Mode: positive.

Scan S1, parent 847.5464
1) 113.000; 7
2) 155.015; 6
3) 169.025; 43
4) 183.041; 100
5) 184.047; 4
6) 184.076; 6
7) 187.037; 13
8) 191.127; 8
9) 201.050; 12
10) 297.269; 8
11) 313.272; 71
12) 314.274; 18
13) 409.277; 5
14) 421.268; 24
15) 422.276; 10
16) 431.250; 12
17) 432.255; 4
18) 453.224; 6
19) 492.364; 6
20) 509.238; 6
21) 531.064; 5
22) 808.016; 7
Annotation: Best ion formula, uncertain: C46H81NaO10P+. Another ion of the same compound would help confirm this. (p = 0.66). Elutes at 508 s.
Peak formulas, by exact mass: m/z 421.268 C19H43NaO6P+; m/z 313.272 C19H37O3+; m/z 191.127 C9H19O4+

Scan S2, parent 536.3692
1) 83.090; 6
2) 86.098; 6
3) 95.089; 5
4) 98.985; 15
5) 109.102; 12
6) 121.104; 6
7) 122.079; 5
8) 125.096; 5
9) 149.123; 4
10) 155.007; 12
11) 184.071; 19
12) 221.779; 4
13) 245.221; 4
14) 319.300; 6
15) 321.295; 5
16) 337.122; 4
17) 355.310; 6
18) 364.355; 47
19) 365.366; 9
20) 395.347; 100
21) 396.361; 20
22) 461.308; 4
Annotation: Best ion formula, uncertain: C27H55NO7P+. A better scan would help confirm this. Elutes at 475 s.

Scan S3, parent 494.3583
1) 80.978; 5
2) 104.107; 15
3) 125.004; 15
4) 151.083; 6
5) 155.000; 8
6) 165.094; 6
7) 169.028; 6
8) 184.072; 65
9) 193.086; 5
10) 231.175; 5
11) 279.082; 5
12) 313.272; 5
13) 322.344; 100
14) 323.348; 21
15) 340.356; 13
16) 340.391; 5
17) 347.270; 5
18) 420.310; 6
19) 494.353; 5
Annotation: The ion is C25H53NO6P+. A better scan would help confirm this. Elutes at 486 s.

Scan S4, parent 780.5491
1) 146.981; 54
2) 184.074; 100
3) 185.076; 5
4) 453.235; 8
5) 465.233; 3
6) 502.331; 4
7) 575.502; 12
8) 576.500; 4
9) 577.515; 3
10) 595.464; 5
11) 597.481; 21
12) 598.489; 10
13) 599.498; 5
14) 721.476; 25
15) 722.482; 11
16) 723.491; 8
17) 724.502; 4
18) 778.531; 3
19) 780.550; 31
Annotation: Best ion formula, uncertain: C42H80NNaO8P+. Likely class: Glycerophospholipids. (p = 0.62). Elutes at 525 s.
Peak formulas, by exact mass: m/z 780.550 precursor; m/z 723.491 C39H73NaO8P+ loss of C3H7N; m/z 721.476 C39H71NaO8P+ loss of C3H9N; m/z 502.331 C26H49NO6P+; m/z 453.235 C22H39NaO6P+; m/z 146.981 C2H5NaO4P+

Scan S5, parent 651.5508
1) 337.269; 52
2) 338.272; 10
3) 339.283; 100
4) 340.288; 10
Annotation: Best ion formula, uncertain: C38H76NaO6+. Another ion of the same compound would help confirm this. Much of the strong signal is not assigned to this ion. Elutes at 519 s.

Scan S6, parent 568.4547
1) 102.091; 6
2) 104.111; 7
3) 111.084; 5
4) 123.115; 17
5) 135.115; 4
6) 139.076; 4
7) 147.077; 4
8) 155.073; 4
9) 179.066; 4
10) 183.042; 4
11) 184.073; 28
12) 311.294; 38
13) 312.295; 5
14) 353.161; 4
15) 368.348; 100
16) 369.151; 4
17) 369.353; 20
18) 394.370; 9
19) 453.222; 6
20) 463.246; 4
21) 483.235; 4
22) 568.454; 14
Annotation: The ion is C33H62NO6+. A better scan would help confirm this. Elutes at 511 s.

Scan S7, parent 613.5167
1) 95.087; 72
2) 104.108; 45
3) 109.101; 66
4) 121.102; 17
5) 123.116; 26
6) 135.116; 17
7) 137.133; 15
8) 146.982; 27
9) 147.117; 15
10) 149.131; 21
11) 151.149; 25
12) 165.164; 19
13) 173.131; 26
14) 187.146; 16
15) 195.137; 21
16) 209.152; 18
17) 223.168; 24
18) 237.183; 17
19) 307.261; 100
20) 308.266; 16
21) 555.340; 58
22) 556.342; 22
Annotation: Best ion formula, uncertain: C40H69O4+. Another ion of the same compound would help confirm this. Elutes at 515 s.

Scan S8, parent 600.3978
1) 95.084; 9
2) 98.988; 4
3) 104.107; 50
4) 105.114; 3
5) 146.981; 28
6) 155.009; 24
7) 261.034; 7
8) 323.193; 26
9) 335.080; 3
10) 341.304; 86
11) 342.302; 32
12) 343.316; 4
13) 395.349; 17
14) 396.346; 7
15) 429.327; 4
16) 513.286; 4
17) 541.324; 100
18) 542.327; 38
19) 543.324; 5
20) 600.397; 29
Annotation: Probably LPC 22:1, C30H60NO7P, as [M+Na]+. (p = 0.89). Elutes at 483 s.
Peak formulas, by exact mass: m/z 600.397 precursor; m/z 541.324 C27H51NaO7P+ loss of C3H9N; m/z 395.349 C23H48NaO3+; m/z 341.304 C21H41O3+; m/z 146.981 C2H5NaO4P+; m/z 104.107 C5H14NO+

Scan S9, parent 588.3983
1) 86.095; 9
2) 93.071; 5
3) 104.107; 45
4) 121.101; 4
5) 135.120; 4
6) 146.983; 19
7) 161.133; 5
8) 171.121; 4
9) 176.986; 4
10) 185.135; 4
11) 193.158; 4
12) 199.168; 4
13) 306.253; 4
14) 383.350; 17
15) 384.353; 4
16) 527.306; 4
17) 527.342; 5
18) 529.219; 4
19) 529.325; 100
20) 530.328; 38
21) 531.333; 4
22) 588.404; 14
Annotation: Probably LPC 21:0, C29H60NO7P, as [M+Na]+. (p = 0.76). Elutes at 503 s.
Peak formulas, by exact mass: m/z 588.404 precursor; m/z 529.325 C26H51NaO7P+ loss of C3H9N; m/z 383.350 C24H47O3+; m/z 199.168 C12H23O2+; m/z 161.133 C12H17+; m/z 146.983 C2H5NaO4P+; m/z 121.101 C9H13+; m/z 104.107 C5H14NO+; m/z 93.071 C7H9+; m/z 86.095 C5H12N+

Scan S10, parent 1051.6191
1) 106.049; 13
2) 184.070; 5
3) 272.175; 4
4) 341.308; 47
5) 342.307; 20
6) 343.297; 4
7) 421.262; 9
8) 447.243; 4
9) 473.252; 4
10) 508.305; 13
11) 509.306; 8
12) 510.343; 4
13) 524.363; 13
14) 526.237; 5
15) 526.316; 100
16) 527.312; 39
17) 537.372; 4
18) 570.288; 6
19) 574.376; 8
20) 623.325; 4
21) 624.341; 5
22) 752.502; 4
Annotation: The ion is C48H97N2O18P2+. Much of the strong signal is not assigned to this ion. Elutes at 478 s.

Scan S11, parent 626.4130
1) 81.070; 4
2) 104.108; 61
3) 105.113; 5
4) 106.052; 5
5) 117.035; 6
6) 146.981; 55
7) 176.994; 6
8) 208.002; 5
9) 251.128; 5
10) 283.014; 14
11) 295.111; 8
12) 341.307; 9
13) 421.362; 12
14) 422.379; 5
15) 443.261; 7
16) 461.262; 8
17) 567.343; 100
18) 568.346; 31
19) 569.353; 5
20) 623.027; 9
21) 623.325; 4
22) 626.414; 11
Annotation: Probably LPC 24:2, C32H62NO7P, as [M+Na]+. (p = 0.84). Elutes at 496 s.
Peak formulas, by exact mass: m/z 626.414 precursor; m/z 567.343 C29H53NaO7P+ loss of C3H9N; m/z 461.262 C21H43NaO7P+; m/z 422.379 C30H48N+; m/z 251.128 C14H19O4+; m/z 146.981 C2H5NaO4P+; m/z 81.070 C6H9+

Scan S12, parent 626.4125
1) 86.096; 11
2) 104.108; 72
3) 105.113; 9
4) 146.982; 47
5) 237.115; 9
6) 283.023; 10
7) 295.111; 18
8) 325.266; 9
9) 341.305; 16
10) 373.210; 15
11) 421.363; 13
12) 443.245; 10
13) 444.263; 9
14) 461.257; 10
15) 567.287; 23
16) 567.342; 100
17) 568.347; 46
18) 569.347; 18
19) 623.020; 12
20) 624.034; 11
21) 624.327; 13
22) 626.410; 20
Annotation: Probably LPC 24:2, C32H62NO7P, as [M+Na]+. (p = 0.76). Elutes at 494 s.
Peak formulas, by exact mass: m/z 626.410 precursor; m/z 567.342 C29H53NaO7P+ loss of C3H9N; m/z 421.363 C25H50NaO3+; m/z 373.210 C17H35NaO5P+; m/z 341.305 C21H41O3+; m/z 146.982 C2H5NaO4P+; m/z 104.108 C5H14NO+; m/z 86.096 C5H12N+

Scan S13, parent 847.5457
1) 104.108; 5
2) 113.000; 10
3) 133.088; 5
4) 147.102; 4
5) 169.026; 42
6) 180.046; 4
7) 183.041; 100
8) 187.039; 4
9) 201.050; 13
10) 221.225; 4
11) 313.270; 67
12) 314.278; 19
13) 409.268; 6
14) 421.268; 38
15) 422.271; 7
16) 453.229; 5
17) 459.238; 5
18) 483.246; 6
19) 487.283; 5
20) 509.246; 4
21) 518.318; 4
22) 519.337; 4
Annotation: Best ion formula, uncertain: C46H81NaO10P+. Another ion of the same compound would help confirm this. (p = 0.63). Elutes at 507 s.
Peak formulas, by exact mass: m/z 509.246 C21H43NaO10P+; m/z 487.283 C25H44O7P+; m/z 483.246 C23H41NaO7P+; m/z 459.238 C26H35O7+; m/z 421.268 C19H43NaO6P+; m/z 221.225 C16H29+; m/z 147.102 C7H15O3+

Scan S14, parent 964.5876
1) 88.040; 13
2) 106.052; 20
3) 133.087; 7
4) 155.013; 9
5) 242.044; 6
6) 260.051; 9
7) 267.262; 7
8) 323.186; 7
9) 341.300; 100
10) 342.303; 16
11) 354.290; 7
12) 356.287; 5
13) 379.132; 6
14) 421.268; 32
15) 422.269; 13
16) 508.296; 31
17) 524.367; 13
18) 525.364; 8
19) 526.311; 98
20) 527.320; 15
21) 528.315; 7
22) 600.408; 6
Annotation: Fragments with one fitting formula: 88.040 C3H6NO2+. Formula: undetermined. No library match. Elutes at 485 s.

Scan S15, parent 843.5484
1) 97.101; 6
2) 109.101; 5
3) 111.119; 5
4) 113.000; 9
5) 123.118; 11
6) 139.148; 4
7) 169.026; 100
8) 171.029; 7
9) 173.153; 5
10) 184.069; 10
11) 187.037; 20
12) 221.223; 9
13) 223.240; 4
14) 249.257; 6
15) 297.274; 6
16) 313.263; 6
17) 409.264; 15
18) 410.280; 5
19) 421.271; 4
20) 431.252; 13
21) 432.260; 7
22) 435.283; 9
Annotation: Best ion formula, uncertain: C40H86NaO12P2+. Another ion of the same compound would help confirm this. (p = 0.54). Elutes at 521 s.
Peak formulas, by exact mass: m/z 435.283 C20H45NaO6P+; m/z 249.257 C18H33+; m/z 173.153 C10H21O2+; m/z 109.101 C8H13+; m/z 97.101 C7H13+

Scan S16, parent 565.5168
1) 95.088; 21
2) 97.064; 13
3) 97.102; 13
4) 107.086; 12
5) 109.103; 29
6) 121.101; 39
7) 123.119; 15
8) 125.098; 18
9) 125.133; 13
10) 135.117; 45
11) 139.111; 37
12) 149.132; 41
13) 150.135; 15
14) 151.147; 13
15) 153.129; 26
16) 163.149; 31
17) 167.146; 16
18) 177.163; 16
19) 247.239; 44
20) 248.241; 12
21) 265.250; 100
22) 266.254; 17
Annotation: Best ion formula, uncertain: C36H69O4+. A better scan would help confirm this. Elutes at 532 s.

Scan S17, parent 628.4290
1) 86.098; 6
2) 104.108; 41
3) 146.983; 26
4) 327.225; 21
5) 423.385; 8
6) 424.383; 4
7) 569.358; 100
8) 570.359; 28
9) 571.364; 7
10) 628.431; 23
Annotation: A weak lead: LPC 24:1, C32H64NO7P, [M+Na]+. A better scan would help confirm this. (p = 0.68). Elutes at 533 s.
Peak formulas, by exact mass: m/z 628.431 precursor; m/z 569.358 C29H55NaO7P+ loss of C3H9N; m/z 146.983 C2H5NaO4P+; m/z 104.108 C5H14NO+

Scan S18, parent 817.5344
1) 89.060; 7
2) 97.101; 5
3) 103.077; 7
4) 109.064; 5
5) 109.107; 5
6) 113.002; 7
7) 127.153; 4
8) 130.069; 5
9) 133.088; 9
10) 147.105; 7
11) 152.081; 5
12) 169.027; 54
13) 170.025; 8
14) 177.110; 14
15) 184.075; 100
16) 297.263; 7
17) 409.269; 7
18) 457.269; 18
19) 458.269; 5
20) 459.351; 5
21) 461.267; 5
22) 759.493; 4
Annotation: Fragments with one fitting formula: 97.101 C7H13+, 89.060 C4H9O2+. Formula: undetermined. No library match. Elutes at 538 s.

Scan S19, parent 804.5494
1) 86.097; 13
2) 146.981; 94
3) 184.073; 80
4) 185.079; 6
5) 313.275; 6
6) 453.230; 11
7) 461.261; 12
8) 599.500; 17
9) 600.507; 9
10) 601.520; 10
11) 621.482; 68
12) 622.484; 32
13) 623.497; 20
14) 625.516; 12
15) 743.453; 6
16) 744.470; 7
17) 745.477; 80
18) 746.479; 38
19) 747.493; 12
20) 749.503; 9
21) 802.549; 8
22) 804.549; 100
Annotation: Ion C44H80NNaO8P+, likely [M+Na]+ of C44H80NO8P; structure open. Likely class: Glycerophospholipids. (p = 0.81). Elutes at 525 s.
Peak formulas, by exact mass: m/z 804.549 precursor; m/z 747.493 C41H73NaO8P+ loss of C3H7N; m/z 745.477 C41H71NaO8P+ loss of C3H9N; m/z 601.520 C39H69O4+; m/z 600.507 C33H72NNaO4P+; m/z 461.261 C21H43NaO7P+; m/z 313.275 C19H37O3+; m/z 146.981 C2H5NaO4P+; m/z 86.097 C5H12N+

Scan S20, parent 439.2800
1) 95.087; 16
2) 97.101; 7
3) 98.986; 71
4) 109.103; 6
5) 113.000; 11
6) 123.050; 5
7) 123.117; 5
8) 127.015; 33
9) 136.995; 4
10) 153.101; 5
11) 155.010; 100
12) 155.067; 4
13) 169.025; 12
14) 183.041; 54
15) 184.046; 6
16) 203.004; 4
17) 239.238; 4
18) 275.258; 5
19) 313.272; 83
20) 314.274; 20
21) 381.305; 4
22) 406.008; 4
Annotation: [M+H]+ of C21H43O7P; a weak lead is CCCCCCCCCCCCCCCC(=O)OCC(O)COP(=O)(O)OCC or something close to it. (p = 0.57). Elutes at 484 s.
Possible structures for C21H43O7P [M+H]+ (probability): CCCCCCCCCCCCCCCC(=O)OCC(O)COP(=O)(O)OCC: 0.57; CCCCCCCCCCCCCCCC(=O)OCC(O)COP(=O)(OC)OC: 0.07; other: 0.36
Peak formulas, by exact mass: m/z 313.272 C19H37O3+; m/z 275.258 C16H35O3+; m/z 239.238 C16H31O+; m/z 183.041 C5H12O5P+; m/z 155.010 C3H8O5P+; m/z 127.015 C2H8O4P+; m/z 123.117 C9H15+; m/z 113.000 CH6O4P+; m/z 97.101 C7H13+

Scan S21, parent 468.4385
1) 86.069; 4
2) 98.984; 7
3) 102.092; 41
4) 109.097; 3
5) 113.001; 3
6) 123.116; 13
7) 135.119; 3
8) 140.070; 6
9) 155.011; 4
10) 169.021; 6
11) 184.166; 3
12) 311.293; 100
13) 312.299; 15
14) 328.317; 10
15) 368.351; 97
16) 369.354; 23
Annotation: Likely CCCCCCCCCCCCCCCCCC(=O)OCCN1C(C)(C)CC(O)CC1(C)C or a close isomer (C29H57NO3, [M+H]+). A better scan would help confirm this. (p = 0.71). Elutes at 506 s.
Possible structures for C29H57NO3 [M+H]+ (probability): CCCCCCCCCCCCCCCCCC(=O)OCCN1C(C)(C)CC(O)CC1(C)C: 0.71; other: 0.29
Peak formulas, by exact mass: m/z 368.351 C23H46NO2+; m/z 311.293 C20H39O2+; m/z 140.070 C7H10NO2+

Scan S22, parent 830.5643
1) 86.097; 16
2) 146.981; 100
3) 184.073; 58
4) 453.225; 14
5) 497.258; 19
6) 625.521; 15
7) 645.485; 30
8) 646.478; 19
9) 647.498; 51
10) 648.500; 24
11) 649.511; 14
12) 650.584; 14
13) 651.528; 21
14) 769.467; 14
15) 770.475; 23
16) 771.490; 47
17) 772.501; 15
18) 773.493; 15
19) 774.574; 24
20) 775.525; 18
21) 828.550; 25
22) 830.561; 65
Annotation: Probably PC 38:5, C46H82NO8P, as [M+Na]+. (p = 0.89). Elutes at 534 s.
Peak formulas, by exact mass: m/z 830.561 precursor; m/z 774.574 C44H82NNaO6P+ loss of C2O2; m/z 772.501 C43H74NaO8P+•; m/z 771.490 C43H73NaO8P+ loss of C3H9N; m/z 146.981 C2H5NaO4P+; m/z 86.097 C5H12N+

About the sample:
Organism: Mus musculus
Mass spectrometer: maXis 4G
Material: colon
Treatment: vehicle
Extract: methanol-water (7:3)
Title: Bile acids gavage experiment
